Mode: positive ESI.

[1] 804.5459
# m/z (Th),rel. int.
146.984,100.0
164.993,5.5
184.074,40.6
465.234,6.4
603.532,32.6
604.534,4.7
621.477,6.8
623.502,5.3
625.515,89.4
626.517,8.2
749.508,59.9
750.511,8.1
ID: Tentative composition C44H80NNaO8P+. Class: Glycerophospholipids. Retention 471 s.

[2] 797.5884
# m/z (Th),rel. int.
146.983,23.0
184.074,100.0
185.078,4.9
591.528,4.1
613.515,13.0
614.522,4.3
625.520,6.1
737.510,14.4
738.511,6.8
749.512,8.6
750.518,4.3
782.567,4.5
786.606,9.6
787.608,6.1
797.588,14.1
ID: Tentative composition C45H83NO8P+. Retention 503 s.

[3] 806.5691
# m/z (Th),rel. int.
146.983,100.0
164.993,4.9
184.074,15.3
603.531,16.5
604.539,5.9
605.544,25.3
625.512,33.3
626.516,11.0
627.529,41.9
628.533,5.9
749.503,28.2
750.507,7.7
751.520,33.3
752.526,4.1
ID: Likely the lipid PC 38:6 (C46H80NO8P, [M+H]+). Retention 560 s.

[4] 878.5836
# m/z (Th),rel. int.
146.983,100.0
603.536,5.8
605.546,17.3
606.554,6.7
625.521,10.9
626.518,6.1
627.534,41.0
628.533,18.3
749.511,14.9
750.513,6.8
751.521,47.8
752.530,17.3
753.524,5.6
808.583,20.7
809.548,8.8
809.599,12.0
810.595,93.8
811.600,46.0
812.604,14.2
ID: Tentative composition C47H86NNaO10P+. Another ion of the same compound would help confirm this. Retention 574 s.

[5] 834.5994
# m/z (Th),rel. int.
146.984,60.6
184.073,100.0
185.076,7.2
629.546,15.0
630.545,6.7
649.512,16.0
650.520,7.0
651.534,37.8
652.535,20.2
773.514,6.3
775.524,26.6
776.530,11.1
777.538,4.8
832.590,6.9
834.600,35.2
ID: Precursor loses C3H9N to 775.524. Tentatively the lipid PC 40:6 (C48H84NO8P, [M+H]+). A better scan would help confirm this. Retention 548 s.

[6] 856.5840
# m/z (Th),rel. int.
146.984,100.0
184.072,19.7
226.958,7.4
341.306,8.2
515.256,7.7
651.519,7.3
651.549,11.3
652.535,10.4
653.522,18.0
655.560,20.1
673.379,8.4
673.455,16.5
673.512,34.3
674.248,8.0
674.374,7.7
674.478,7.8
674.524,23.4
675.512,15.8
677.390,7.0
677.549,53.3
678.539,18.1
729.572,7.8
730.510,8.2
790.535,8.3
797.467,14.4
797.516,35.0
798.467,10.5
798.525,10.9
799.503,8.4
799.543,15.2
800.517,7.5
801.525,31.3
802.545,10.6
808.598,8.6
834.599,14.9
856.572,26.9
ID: Tentatively the lipid PC 40:6 (C48H84NO8P, [M+Na]+). A better scan would help confirm this. Retention 530 s.

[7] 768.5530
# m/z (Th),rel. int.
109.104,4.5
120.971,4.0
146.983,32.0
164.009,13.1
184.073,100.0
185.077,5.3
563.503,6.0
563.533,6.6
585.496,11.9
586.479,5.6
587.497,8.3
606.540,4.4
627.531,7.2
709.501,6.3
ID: Tentative composition C43H79NO8P+. Class: Glycerophospholipids. Retention 509 s.

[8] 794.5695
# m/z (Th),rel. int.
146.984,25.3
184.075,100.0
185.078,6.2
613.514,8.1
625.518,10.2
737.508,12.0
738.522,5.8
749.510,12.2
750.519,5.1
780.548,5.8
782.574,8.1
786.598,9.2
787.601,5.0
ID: Precursor loses C2H7N to 749.510. Tentative composition C45H81NO8P+. Retention 473 s.

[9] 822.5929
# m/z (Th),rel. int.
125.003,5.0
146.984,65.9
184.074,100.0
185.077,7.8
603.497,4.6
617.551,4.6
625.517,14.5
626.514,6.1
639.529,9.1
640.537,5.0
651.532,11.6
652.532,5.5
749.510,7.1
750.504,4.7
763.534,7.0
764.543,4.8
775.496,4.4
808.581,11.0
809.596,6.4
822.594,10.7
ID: Tentative composition C47H85NO8P+. Retention 493 s.

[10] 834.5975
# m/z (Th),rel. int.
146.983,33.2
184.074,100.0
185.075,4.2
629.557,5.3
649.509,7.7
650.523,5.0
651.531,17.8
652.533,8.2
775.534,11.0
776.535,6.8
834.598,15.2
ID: C48H85NO8P+; most likely C48H84NO8P as [M+H]+. No structure assigned. Class: Glycerophospholipids. A better scan would help confirm this. Retention 431 s.

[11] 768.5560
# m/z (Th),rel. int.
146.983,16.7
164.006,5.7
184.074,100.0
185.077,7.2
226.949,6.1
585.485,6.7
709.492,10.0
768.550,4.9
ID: Tentative composition C43H79NO8P+. Retention 540 s.

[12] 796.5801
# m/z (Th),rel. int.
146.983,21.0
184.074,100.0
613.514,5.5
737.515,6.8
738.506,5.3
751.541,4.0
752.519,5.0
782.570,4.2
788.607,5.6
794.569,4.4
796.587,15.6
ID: Main product ions: 738.506 C41H73NO8P+, 737.515 C42H74O8P+. Tentative composition C45H83NO8P+. Retention 574 s.

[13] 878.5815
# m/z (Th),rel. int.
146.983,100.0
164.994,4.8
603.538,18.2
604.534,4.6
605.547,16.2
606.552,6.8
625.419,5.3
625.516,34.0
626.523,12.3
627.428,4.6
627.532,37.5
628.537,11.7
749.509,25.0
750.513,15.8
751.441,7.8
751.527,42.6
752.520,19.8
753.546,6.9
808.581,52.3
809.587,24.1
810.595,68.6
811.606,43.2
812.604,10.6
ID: Tentative composition C47H86NNaO10P+. Another ion of the same compound would help confirm this. Retention 551 s.

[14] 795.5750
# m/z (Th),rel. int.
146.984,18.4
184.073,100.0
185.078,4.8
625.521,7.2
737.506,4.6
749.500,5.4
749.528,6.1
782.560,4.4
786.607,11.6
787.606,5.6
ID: Tentative composition C45H81NO8P+. What was isolated is the M+1 isotope of that ion. Retention 414 s.

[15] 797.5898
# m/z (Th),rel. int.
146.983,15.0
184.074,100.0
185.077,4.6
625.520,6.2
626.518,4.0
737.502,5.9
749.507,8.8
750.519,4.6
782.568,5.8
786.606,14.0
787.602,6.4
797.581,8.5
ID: Tentative composition C45H83NO8P+. Retention 453 s.

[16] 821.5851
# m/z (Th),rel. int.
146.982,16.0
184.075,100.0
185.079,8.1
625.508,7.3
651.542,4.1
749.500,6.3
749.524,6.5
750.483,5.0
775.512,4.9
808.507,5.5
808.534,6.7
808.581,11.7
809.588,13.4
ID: Tentative composition C46H82N2O8P+. Another ion of the same compound would help confirm this. Retention 432 s.

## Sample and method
Source given for the study: animalia
Acquired on: maXis
Preparation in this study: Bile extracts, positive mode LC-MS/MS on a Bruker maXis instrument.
Material: bile
Method: positive mode LC-MS/MS, maXis
Title: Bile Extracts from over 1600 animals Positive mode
